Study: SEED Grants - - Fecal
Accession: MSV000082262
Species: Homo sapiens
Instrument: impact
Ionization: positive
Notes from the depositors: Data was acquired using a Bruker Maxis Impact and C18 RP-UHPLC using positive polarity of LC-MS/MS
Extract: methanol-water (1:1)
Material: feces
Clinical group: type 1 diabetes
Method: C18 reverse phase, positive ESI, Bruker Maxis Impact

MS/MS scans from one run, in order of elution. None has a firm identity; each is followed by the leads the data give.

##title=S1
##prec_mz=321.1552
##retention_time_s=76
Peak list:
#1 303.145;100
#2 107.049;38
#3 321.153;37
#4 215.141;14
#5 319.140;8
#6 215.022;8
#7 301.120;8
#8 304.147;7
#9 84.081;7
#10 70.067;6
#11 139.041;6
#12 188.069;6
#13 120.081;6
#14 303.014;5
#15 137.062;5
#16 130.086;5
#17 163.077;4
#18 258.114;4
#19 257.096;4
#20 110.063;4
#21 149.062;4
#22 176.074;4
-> Neutral losses: H2O to 303.145. Tentative formulas, best first: C15H21N4O4+ (score 0.54, explains 79%). Top candidate: [M+H]+ of C15H20N4O4. Assuming C15H21N4O4+: fragment formulas: 303.145 C15H19N4O3+, 257.096 C14H13N2O3+, 188.069 C6H10N3O4+, 176.074 C10H10NO2+, 163.077 C10H11O2+, 149.062 C9H9O2+, 139.041 C7H7O3+, 137.062 C8H9O2+, 120.081 C8H10N+, 107.049 C7H7O+, 84.081 C5H10N+, 70.067 C4H8N+.

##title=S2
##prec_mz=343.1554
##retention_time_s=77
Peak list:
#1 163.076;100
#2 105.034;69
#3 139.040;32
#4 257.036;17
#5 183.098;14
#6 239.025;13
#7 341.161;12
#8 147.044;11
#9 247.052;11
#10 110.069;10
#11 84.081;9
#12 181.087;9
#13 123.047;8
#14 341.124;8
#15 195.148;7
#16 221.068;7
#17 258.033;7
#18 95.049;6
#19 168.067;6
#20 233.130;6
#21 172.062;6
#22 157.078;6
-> [M+H]+ of C20H22O5; best candidate, uncertain: Di(propylene glycol) dibenzoate, CC(COCC(C)OC(=O)c1ccccc1)OC(=O)c1ccccc1.
Possible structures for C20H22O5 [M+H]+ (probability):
- Di(propylene glycol) dibenzoate, CC(COCC(C)OC(=O)c1ccccc1)OC(=O)c1ccccc1 (51%)
- 3-(3-benzoyloxypropoxy)propyl benzoate, O=C(OCCCOCCCOC(=O)c1ccccc1)c1ccccc1 (12%)
- 2-(2-benzoyloxypropoxy)propyl benzoate, CC(COC(=O)c1ccccc1)OCC(C)OC(=O)c1ccccc1 (5%)
- none of these (32%)
Peak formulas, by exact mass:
- 181.087: C10H13O3+
- 163.076: C10H11O2+
- 147.044: C9H7O2+
- 139.040: C7H7O3+
- 123.047: C7H7O2+
- 105.034: C7H5O+
- 95.049: C6H7O+

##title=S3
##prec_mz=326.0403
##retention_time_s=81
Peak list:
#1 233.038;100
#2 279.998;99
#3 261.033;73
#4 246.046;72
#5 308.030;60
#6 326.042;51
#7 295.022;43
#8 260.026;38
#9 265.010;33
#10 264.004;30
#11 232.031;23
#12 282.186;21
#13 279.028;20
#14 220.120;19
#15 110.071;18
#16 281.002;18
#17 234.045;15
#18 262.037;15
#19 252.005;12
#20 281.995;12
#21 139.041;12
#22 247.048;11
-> [M+H]+ of C11H11N5O3S2, probably Urothion, CSc1c(C(O)CO)sc2nc3nc(N)[nH]c(=O)c3nc12.
Possible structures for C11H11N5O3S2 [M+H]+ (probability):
- Urothion, CSc1c(C(O)CO)sc2nc3nc(N)[nH]c(=O)c3nc12 (77%)
- none of these (23%)
Peak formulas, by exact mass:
- 326.042: C11H12N5O3S2+ precursor
- 308.030: C11H10N5O2S2+
- 279.998: C9H6N5O2S2+
- 264.004: C9H6N5OS2+
- 260.026: C10H6N5O2S+
- 252.005: C8H6N5OS2+
- 246.046: C10H8N5OS+
- 234.045: C9H8N5OS+
- 232.031: C9H6N5OS+
- 139.041: C7H7O3+
- 110.071: C5H8N3+

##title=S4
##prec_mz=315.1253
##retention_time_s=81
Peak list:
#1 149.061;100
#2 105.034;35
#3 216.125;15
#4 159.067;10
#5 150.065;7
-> [M+H]+ of C18H18O5, probably Diethylene glycol dibenzoate, O=C(OCCOCCOC(=O)c1ccccc1)c1ccccc1.
Possible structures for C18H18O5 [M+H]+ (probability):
- Diethylene glycol dibenzoate, O=C(OCCOCCOC(=O)c1ccccc1)c1ccccc1 (86%)
- none of these (14%)
Peak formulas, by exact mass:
- 159.067: C7H11O4+
- 149.061: C9H9O2+
- 105.034: C7H5O+ benzoyl

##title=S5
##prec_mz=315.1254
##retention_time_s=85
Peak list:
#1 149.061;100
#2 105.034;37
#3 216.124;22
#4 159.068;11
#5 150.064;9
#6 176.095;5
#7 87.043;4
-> [M+H]+ of C18H18O5, probably Diethylene glycol dibenzoate, O=C(OCCOCCOC(=O)c1ccccc1)c1ccccc1.
Possible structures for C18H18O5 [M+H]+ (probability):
- Diethylene glycol dibenzoate, O=C(OCCOCCOC(=O)c1ccccc1)c1ccccc1 (84%)
- none of these (16%)
Peak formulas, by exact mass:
- 159.068: C7H11O4+
- 149.061: C9H9O2+
- 105.034: C7H5O+ benzoyl
- 87.043: C4H7O2+

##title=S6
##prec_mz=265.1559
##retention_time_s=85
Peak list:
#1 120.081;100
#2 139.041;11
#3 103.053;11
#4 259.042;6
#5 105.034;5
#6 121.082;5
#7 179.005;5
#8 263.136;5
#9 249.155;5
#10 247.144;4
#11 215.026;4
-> C14H21N2O3+; most likely C14H20N2O3 as [M+H]+. No structure assigned. Class: Carboxylic acids and derivatives.
Peak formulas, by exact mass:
- 247.144: C14H19N2O2+
- 139.041: C7H7O3+
- 120.081: C8H10N+
- 105.034: C7H5O+
- 103.053: C3H7N2O2+

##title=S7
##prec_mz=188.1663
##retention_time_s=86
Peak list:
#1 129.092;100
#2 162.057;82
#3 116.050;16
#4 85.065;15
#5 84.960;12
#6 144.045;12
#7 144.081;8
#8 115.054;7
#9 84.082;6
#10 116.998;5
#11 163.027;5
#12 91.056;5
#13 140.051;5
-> Composition C10H22NO2+; not identified further. Some main peaks are unassigned, so the spectrum may be mixed.

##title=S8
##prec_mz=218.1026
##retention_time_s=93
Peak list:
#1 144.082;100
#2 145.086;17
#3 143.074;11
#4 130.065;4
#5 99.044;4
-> Best ion formula, uncertain: C13H16NS+.
Peak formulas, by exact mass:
- 144.082: C10H10N+
- 130.065: C9H8N+

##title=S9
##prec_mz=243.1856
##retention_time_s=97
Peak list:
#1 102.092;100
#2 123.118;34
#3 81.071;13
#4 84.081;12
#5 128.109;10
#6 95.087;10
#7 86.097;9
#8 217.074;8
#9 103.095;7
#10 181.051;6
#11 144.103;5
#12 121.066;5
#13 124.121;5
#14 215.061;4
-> Small ions: 86.097 C5H12N+, 84.081 C5H10N+.

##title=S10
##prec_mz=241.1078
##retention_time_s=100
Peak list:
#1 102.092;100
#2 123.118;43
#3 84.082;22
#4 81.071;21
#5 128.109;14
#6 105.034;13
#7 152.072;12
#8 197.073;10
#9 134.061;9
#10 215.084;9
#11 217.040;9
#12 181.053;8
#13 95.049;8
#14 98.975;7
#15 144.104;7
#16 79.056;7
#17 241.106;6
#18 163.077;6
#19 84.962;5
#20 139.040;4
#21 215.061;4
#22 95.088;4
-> Small ions: 84.082 C5H10N+, 79.056 C6H7+. Often a marker: 84.082 (lysine or pipecolate immonium); isomers are possible.

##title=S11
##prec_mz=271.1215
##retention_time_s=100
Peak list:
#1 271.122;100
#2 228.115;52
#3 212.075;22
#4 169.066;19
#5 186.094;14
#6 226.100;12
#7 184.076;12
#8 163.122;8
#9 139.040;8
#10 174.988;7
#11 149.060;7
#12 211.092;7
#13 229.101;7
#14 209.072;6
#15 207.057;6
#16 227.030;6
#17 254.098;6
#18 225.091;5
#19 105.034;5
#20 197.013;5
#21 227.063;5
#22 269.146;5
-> Composition C14H15N4O2+; not identified further. A better scan would help confirm this.
Peak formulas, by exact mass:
- 271.122: C14H15N4O2+ precursor
- 229.101: C13H13N2O2+
- 228.115: C13H14N3O+
- 226.100: C13H12N3O+
- 212.075: C13H10NO2+
- 209.072: C13H9N2O+
- 207.057: C13H7N2O+
- 186.094: C12H12NO+
- 169.066: C12H9O+
- 149.060: C9H9O2+
- 105.034: C7H5O+

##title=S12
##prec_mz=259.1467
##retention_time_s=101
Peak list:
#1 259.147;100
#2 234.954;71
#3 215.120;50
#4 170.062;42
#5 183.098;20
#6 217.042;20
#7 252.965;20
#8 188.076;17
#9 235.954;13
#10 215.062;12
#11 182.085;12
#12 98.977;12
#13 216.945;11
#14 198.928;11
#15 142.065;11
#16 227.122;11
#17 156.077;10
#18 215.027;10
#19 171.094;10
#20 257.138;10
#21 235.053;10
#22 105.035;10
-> Neutral losses: CH4O to 227.122.

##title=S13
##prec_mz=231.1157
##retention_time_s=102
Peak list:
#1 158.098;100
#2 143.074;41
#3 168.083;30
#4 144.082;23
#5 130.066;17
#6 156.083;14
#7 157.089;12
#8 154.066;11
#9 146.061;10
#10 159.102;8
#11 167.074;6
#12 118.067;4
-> [M+H]+ of C13H14N2O2, probably Tetrahydroharman-3-carboxylic acid, CC1NC(C(=O)O)Cc2c1[nH]c1ccccc21.
Possible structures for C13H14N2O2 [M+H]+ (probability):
- Tetrahydroharman-3-carboxylic acid, CC1NC(C(=O)O)Cc2c1[nH]c1ccccc21 (86%)
- none of these (14%)
Peak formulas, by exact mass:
- 168.083: C12H10N+
- 158.098: C11H12N+
- 156.083: C11H10N+
- 154.066: C11H8N+
- 146.061: C9H8NO+
- 144.082: C10H10N+
- 130.066: C9H8N+ indolylmethyl (quinolinium)
- 118.067: C8H8N+

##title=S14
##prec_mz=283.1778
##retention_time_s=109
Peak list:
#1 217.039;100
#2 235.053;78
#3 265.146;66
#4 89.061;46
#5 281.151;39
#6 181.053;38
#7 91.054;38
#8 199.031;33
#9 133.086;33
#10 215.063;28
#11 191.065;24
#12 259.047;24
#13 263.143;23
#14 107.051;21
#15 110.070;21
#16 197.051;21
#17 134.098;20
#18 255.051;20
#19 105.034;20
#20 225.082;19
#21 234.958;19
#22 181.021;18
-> Small ions: 89.061 C4H9O2+. Often a marker: 89.061 (polyethylene glycol unit); isomers are possible.

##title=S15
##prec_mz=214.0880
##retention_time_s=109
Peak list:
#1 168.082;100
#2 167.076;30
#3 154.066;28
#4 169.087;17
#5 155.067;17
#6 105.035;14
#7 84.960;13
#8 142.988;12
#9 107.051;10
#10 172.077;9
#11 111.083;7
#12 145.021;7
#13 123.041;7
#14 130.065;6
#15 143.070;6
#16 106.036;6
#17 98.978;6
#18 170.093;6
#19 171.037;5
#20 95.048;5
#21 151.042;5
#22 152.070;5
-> C13H12NO2+; most likely C13H11NO2 as [M+H]+. No structure assigned.
Peak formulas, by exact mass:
- 172.077: C11H10NO+
- 168.082: C12H10N+
- 154.066: C11H8N+
- 130.065: C9H8N+
- 107.051: C7H7O+
- 105.035: C7H5O+
- 95.048: C6H7O+
